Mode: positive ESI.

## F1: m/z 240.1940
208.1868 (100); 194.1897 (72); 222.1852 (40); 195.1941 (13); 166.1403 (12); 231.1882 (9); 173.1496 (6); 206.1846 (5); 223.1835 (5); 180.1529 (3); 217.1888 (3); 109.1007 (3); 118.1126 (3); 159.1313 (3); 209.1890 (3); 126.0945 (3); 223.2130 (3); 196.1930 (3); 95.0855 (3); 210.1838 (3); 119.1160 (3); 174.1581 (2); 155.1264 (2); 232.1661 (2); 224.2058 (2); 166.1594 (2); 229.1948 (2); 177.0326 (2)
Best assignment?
Ion formula probably C14H26NO2+. Some main peaks are unassigned, so the spectrum may be mixed. RT 4.2 min.

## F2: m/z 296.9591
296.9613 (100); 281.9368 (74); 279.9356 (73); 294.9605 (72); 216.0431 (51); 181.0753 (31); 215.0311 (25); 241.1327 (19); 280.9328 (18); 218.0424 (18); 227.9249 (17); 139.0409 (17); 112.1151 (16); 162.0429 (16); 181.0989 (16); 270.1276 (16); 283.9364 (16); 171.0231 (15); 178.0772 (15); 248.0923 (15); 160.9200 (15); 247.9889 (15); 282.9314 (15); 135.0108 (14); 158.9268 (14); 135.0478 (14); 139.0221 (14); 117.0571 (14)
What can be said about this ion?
Reads as inorganic or metal-containing ion. A better scan would help confirm this. RT 4.1 min.

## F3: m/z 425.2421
283.1424 (100) [C17H19N2O2+ (loss of C8H14O2)]; 284.1440 (27); 279.0443 (22); 341.1876 (21); 356.1073 (15); 197.0296 (14); 289.9568 (14); 208.0921 (14); 203.0862 (14) [C16H11+]; 211.1492 (14) [C16H19+]; 215.0217 (14); 237.0489 (14); 425.2458 (14) [C25H33N2O4+ (precursor)]; 188.0962 (14); 323.1713 (13) [C20H23N2O2+ (loss of C5H10O2)]; 392.2454 (13); 167.0281 (12); 140.0139 (12); 175.8981 (12); 364.1479 (12); 108.0891 (12); 121.1048 (12); 172.1047 (12); 243.0833 (12); 126.0915 (11) [C7H12NO+]; 170.0120 (11); 286.1670 (11); 179.0317 (11) [C9H7O4+]
Best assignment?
Ion formula probably C25H33N2O4+. A better scan would help confirm this. RT 4.5 min.

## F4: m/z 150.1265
135.1036 (100); 134.0952 (35) [C9H12N+ (loss of CH4)]; 150.1260 (21) [C10H16N+ (precursor)]; 120.0794 (14) [C8H10N+ (loss of C2H6)]; 121.0896 (10); 91.0552 (9) [C7H7+ (loss of C3H9N)]; 107.0880 (9); 106.0711 (7); 148.1109 (7); 117.0635 (7); 118.0693 (7); 133.0868 (7); 136.1069 (7); 100.9589 (6); 109.0867 (6); 119.9840 (6); 122.0969 (6) [C8H12N+ (loss of C2H4)]; 93.0691 (6) [C7H9+ (loss of C3H7N)]; 120.1018 (6)
What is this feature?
The ion is C10H16N+. Class: Pyridines and derivatives. A better scan would help confirm this. RT 2.7 min.

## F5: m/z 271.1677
128.0612 (100); 155.0850 (93) [C12H11+ (loss of C6H12O2)]; 141.0695 (77) [C11H9+ (loss of C7H14O2)]; 154.0783 (76); 143.0818 (73); 179.0846 (64); 165.0685 (63); 169.1002 (52) [C13H13+ (loss of C5H10O2)]; 129.0693 (50) [C10H9+ (loss of C8H14O2)]; 171.0784 (50) [C12H11O+ (loss of C6H12O)]; 142.0752 (45); 166.0762 (42); 181.1040 (42); 131.0867 (41) [C10H11+ (loss of C8H12O2)]; 157.0624 (40) [C11H9O+ (loss of C7H14O)]; 109.1075 (39); 152.0654 (39); 167.0852 (38) [C13H11+ (loss of C5H12O2)]; 155.0622 (37); 197.1305 (34) [C15H17+ (loss of C3H6O2)]; 117.0679 (32) [C9H9+ (loss of C9H14O2)]; 153.0674 (32); 185.0574 (31) [C12H9O2+ (loss of C6H14)]; 156.0904 (31); 183.1143 (30) [C14H15+ (loss of C4H8O2)]; 170.1048 (30); 91.0614 (29); 130.0759 (29)
What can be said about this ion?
Ion C18H23O2+, likely [M+H]+ of C18H22O2; structure open. RT 5.6 min.
Structure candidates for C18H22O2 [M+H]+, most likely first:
Trenbolone, CC12C=CC3=C(CC=C4CC(=O)CCC43)C1CCC2O: 47%
none of these: 53%

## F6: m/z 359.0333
226.9913 (100) [C7H8BrN4+ (loss of C5H8O4)]; 228.9900 (86); 148.0729 (14); 227.9927 (11); 229.9945 (6); 256.0832 (6); 141.1065 (5); 209.0206 (5); 313.2056 (5); 113.0716 (5) [C5H9N2O+]; 134.0713 (5) [C7H8N3+]; 333.9924 (5); 138.1272 (4) [C9H16N+]; 153.0609 (4); 165.0000 (4) [C4H10BrN2+ (loss of C8H6N2O4)]; 194.0936 (4); 213.9603 (4) [C6H5BrN3O+ (loss of C6H11NO3)]; 298.1062 (4); 211.9860 (4); 245.1170 (4); 293.1684 (4); 147.0833 (4); 185.1628 (4); 125.0257 (4); 149.0728 (4); 264.0585 (4); 127.0970 (4); 190.0777 (4)
Which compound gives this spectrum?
Ion formula probably C12H16BrN4O4+. A better scan would help confirm this. RT 2.6 min.
Structure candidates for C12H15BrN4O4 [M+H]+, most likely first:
CNc1ncnc2c1c(Br)cn2C1OC(CO)C(O)C1O: 25%
none of these: 75%

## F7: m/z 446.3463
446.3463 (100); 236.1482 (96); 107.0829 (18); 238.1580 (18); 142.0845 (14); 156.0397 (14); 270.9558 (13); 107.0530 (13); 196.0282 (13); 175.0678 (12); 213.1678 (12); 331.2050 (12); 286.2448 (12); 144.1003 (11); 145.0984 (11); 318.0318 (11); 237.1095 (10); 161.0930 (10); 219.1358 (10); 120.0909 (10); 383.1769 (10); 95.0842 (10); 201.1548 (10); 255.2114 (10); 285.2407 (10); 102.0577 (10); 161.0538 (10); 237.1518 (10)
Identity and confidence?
Ion formula probably C24H48NO6+. A better scan would help confirm this. RT 6.1 min.

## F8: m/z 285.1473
141.0707 (100) [C11H9+ (loss of C7H12O3)]; 128.0615 (39); 115.0550 (38) [C9H7+ (loss of C9H14O3)]; 167.0865 (38) [C13H11+ (loss of C5H10O3)]; 155.0855 (34) [C12H11+ (loss of C6H10O3)]; 152.0621 (33); 165.0717 (28); 153.0691 (28) [C12H9+ (loss of C6H12O3)]; 166.0762 (26); 171.0789 (24) [C12H11O+ (loss of C6H10O2)]; 179.0840 (23) [C14H11+ (loss of C4H10O3)]; 130.0783 (23); 129.0699 (22) [C10H9+ (loss of C8H12O3)]; 211.1102 (21) [C15H15O+ (loss of C3H6O2)]; 154.0744 (21); 191.0872 (20) [C15H11+ (loss of C3H10O3)]; 169.0974 (20); 195.0821 (20) [C14H11O+ (loss of C4H10O2)]; 223.1093 (20) [C16H15O+ (loss of C2H6O2)]; 131.0889 (19); 226.1288 (18); 181.1038 (18); 117.0737 (17); 145.0616 (17); 157.0982 (16); 197.0970 (16) [C14H13O+ (loss of C4H8O2)]; 192.0914 (16); 212.1166 (14)
Best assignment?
Ion formula probably C18H21O3+. RT 5.6 min.

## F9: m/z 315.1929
117.0696 (100) [C9H9+ (loss of C11H18O3)]; 215.1784 (87) [C16H23+ (loss of C4H4O3)]; 145.1025 (83) [C11H13+ (loss of C9H14O3)]; 131.0860 (58) [C10H11+ (loss of C10H16O3)]; 154.9996 (53); 121.1022 (52) [C9H13+ (loss of C11H14O3)]; 136.9887 (41); 169.0986 (40); 105.0693 (40) [C8H9+]; 159.1154 (40) [C12H15+ (loss of C8H12O3)]; 129.0679 (38) [C10H9+ (loss of C10H18O3)]; 155.0912 (36); 133.1015 (34) [C10H13+ (loss of C10H14O3)]; 91.0537 (31) [C7H7+]; 111.0462 (31); 139.0761 (31) [C8H11O2+ (loss of C12H16O)]; 143.0856 (30) [C11H11+ (loss of C9H16O3)]; 298.1728 (27); 115.0568 (27); 163.0740 (24) [C10H11O2+ (loss of C10H16O)]; 145.0638 (23) [C10H9O+ (loss of C10H18O2)]; 147.1160 (21) [C11H15+ (loss of C9H12O3)]; 133.0691 (20); 146.0401 (20); 110.1025 (20); 147.0821 (20); 105.0868 (19); 141.0971 (19)
What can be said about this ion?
Ion formula probably C20H27O3+. RT 6.3 min.

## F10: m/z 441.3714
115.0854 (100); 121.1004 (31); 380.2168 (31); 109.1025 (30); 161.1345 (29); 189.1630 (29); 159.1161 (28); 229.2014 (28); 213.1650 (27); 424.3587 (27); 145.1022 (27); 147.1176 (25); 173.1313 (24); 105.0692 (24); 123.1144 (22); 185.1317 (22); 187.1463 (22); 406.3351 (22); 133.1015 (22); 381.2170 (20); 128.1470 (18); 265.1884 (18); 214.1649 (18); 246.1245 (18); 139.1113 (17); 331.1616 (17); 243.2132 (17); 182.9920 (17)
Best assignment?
Ion formula probably C30H49O2+. Some main peaks are unassigned, so the spectrum may be mixed. RT 6.1 min.

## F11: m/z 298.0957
136.0618 (100) [C5H6N5+ (loss of C6H10O3S)]; 119.9556 (27); 137.0631 (24); 164.0911 (13) [C7H10N5+ (loss of C4H6O3S)]; 115.0375 (13) [C5H7O3+ (loss of C6H9N5S)]; 158.9273 (13); 97.0934 (12); 120.9582 (12); 141.0072 (11); 146.0592 (11) [C9H8NO+ (loss of C2H8N4O2S)]; 274.8878 (10); 134.0620 (10) [C5H12NOS+ (loss of C6H4N4O2)]; 142.0228 (10) [C4H4N3O3+ (loss of C7H12N2S)]; 193.9300 (10); 244.9051 (10); 97.0287 (9) [C5H5O2+]; 230.8636 (9); 242.9841 (9); 176.9317 (9); 250.1055 (9); 109.1012 (8) [C8H13+ (loss of C3H3N5O3S)]; 273.1451 (8); 119.0506 (7); 119.0332 (5) [C5H3N4+ (loss of C6H13NO3S)]; 214.8526 (5); 141.0615 (4); 121.0173 (4)
Best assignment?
Ion formula probably C11H16N5O3S+. RT 2.3 min.
Structure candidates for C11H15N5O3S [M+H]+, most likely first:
5'-methylthioadenosine, CSCC1OC(n2cnc3c(N)ncnc32)C(O)C1O: 9%
CSC1C(O)C(CO)OC1n1cnc2c(N)ncnc21: 5%
none of these: 86%

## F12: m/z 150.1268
135.1027 (100); 120.0801 (44) [C8H10N+ (loss of C2H6)]; 134.0984 (37); 93.0748 (19); 135.1380 (18); 150.1289 (17) [C10H16N+ (precursor)]; 93.0403 (16); 121.0852 (15); 136.1147 (14); 117.0743 (11); 116.9365 (10)
What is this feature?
Ion formula probably C10H16N+. A better scan would help confirm this. RT 2.2 min.

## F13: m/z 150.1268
135.1049 (100); 134.0979 (70) [C9H12N+ (loss of CH4)]; 150.1253 (18); 120.0792 (18) [C8H10N+ (loss of C2H6)]; 136.1052 (11); 105.0611 (7); 121.0853 (7); 103.0615 (6); 122.0992 (6); 104.0538 (6); 115.0548 (6); 136.1510 (6); 139.0950 (6); 100.9750 (5); 106.0691 (5); 132.0787 (5); 107.0725 (5); 116.9259 (4); 133.0870 (4); 119.0703 (4); 108.0769 (4); 116.9775 (4); 136.8998 (3); 135.9700 (2)
What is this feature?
Ion formula probably C10H16N+. A better scan would help confirm this. RT 4.1 min.

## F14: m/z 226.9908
148.0744 (100); 119.0479 (76); 120.0564 (60) [C6H6N3+ (loss of CH2BrN)]; 211.9671 (49); 213.9672 (31); 186.9535 (30); 121.0647 (26); 147.0656 (25) [C7H7N4+ (loss of HBr)]; 106.0408 (23) [C5H4N3+ (loss of C2H4BrN)]; 226.9908 (21) [C7H8BrN4+ (precursor)]; 184.9595 (17); 195.9463 (15); 149.0774 (15); 93.0484 (11); 133.0455 (10); 106.0690 (10); 197.9519 (10); 109.0181 (9); 119.9208 (9); 148.0333 (9); 73.0280 (9); 161.9567 (9); 162.8596 (9); 108.0540 (8) [C5H6N3+ (loss of C2H2BrN)]; 126.9669 (8); 116.9720 (8); 185.0088 (8); 107.1292 (8)
Best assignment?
Ion formula probably C7H8BrN4+. A better scan would help confirm this. RT 1.5 min.

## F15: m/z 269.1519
165.0702 (100) [C13H9+ (loss of C5H12O2)]; 167.0833 (70) [C13H11+ (loss of C5H10O2)]; 117.0702 (57) [C9H9+ (loss of C9H12O2)]; 129.0679 (56) [C10H9+ (loss of C8H12O2)]; 181.1013 (54) [C14H13+ (loss of C4H8O2)]; 155.0856 (49) [C12H11+ (loss of C6H10O2)]; 194.1048 (49); 115.0560 (48); 133.1030 (41); 156.0912 (41); 145.0996 (40) [C11H13+ (loss of C7H8O2)]; 179.0825 (37); 105.0695 (36) [C8H9+ (loss of C10H12O2)]; 180.0871 (35); 141.0698 (34) [C11H9+ (loss of C7H12O2)]; 166.0748 (32); 168.0909 (32); 153.0711 (29) [C12H9+ (loss of C6H12O2)]; 171.0753 (27); 131.0826 (27); 121.1006 (26) [C9H13+ (loss of C9H8O2)]; 152.0631 (26); 193.0997 (25) [C15H13+ (loss of C3H8O2)]; 154.0784 (23); 143.0821 (22); 210.1340 (22); 119.0225 (21); 91.0566 (18)
Annotation?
Ion formula probably C18H21O2+. A better scan would help confirm this. RT 5.4 min.

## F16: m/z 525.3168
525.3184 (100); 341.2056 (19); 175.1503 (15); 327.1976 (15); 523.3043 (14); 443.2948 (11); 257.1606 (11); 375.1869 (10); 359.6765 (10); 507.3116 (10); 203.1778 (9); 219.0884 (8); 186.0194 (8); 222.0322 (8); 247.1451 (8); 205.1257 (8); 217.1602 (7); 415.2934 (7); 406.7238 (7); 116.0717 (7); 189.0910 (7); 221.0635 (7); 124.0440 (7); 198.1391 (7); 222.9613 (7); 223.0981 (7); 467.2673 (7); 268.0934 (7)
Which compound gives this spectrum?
Ion formula probably C30H46NaO6+. A better scan would help confirm this. RT 6.0 min.

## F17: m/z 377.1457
243.0863 (100); 156.1044 (36); 182.0429 (28); 189.0338 (26); 172.0829 (26); 127.0140 (25) [C4H3N2O3+]; 258.1416 (25); 245.0784 (25); 205.0632 (24) [C15H9O+ (loss of C2H12N4O5)]; 198.0811 (24); 265.1042 (24) [C14H17O5+ (loss of C3H4N4O)]; 288.1132 (24); 217.0432 (23) [C7H9N2O6+ (loss of C10H12N2)]; 146.0209 (22); 148.0746 (22) [C9H10NO+]; 269.1505 (22); 337.1387 (21) [C16H21N2O6+ (loss of CN2)]; 157.0656 (21) [C11H9O+]; 304.1464 (21); 195.1098 (20); 243.0136 (20); 244.0896 (20); 165.0563 (20); 243.0432 (20); 234.0924 (20) [C16H12NO+ (loss of CH9N3O5)]; 252.1083 (20); 202.0761 (19); 218.0882 (19)
Identity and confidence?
Tentatively Riboflavin, Cc1cc2nc3c(=O)[nH]c(=O)nc-3n(CC(O)C(O)C(O)CO)c2cc1C (C17H20N4O6, [M+H]+). Class: Pteridines and derivatives. RT 3.1 min.
Structure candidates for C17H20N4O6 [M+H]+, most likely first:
Riboflavin, Cc1cc2nc3c(=O)[nH]c(=O)nc-3n(CC(O)C(O)C(O)CO)c2cc1C: 57%
Cc1ccc2c(nc3c(=O)[nH]c(=O)nc-3n2CC(O)C(O)C(O)CO)c1C: 8%
none of these: 35%

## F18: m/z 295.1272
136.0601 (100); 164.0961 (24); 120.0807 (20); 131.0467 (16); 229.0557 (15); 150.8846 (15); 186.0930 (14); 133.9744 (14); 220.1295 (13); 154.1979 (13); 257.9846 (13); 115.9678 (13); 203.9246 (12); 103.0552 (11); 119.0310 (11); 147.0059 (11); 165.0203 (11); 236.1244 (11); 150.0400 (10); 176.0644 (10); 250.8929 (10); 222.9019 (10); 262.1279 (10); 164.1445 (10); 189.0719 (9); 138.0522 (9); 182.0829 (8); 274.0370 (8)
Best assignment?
Ion formula probably C14H19N2O5+. A better scan would help confirm this. Some main peaks are unassigned, so the spectrum may be mixed. RT 2.5 min.

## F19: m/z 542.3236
203.1059 (100) [C13H15O2+]; 184.0723 (97) [C5H15NO4P+]; 137.0592 (79) [C8H9O2+]; 481.2316 (39); 104.1074 (37) [C5H14NO+]; 389.2452 (31); 407.2589 (22); 189.0901 (20) [C12H13O2+]; 271.2065 (15) [C19H27O+]; 221.1512 (14) [C14H21O2+]; 161.0601 (14) [C10H9O2+]; 159.1143 (13); 542.3161 (11) [C28H49NO7P+ (precursor)]; 109.1000 (10) [C8H13+]; 245.1863 (10) [C17H25O+]; 151.1097 (10) [C10H15O+]; 175.1470 (10) [C13H19+]; 146.9800 (10); 243.1393 (10) [C16H19O2+]; 161.1340 (9); 311.1978 (9) [C14H32O5P+]; 203.1771 (9) [C15H23+]; 163.0732 (9) [C10H11O2+]; 133.1003 (9) [C10H13+]; 379.2626 (9); 482.2361 (9); 185.1314 (9) [C14H17+]; 467.2757 (9)
What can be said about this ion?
A weak lead: LPC 20:5, C28H48NO7P, [M+H]+. RT 5.9 min.

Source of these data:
Study organism: Scleractinia
Instrument: maXis
Preparation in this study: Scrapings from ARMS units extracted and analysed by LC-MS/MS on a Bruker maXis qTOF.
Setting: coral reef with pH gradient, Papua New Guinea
Material: ARMS unit scrapings
Method: maXis qTOF LC-MS
Study: Papua New Guinea pH gradient ARMS
Keywords: marine, coral, ARMS
Accession: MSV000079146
